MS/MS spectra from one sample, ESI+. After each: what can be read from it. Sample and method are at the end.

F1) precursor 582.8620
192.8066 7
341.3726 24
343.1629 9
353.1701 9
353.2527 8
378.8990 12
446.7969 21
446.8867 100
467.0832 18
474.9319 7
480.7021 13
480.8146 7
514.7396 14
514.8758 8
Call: Reads as inorganic or metal-containing ion. Estimated probability 0.65. RT = 0.9 min

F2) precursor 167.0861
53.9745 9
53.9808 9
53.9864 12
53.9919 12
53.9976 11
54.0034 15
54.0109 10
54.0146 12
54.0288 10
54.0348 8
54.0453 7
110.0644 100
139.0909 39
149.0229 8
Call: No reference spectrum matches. No formula scored well. Losses from the precursor: CO to 139.0909. RT = 4.4 min

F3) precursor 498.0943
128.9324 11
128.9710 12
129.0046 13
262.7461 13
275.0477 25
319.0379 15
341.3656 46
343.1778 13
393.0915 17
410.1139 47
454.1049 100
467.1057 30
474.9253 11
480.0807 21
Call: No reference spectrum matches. No formula scored well. Losses from the precursor: CO2 to 454.1049. RT = 4.8 min

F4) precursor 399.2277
128.9004 8
128.9118 8
128.9571 10
128.9890 7
129.0170 9 C5H5O4+
143.0369 14
173.0780 7
191.7723 9
192.8043 7
262.7340 10
293.1853 100 C16H25N2O3+
307.6911 8
341.4094 33
343.1638 12 C19H23N2O4+
Call: Likely formula C23H30N2O4 ([M+H]+, ion C23H31N2O4+). Estimated probability 0.84. RT = 8.3 min

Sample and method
Source: Homo sapiens
MS platform: LTQ Orbitrap
Run details: method: positive ionization, DDA, LTQ Orbitrap; treatment: blueberry (Vaccinium corymbosum) supplement; material: urine; time: 60 min
Title: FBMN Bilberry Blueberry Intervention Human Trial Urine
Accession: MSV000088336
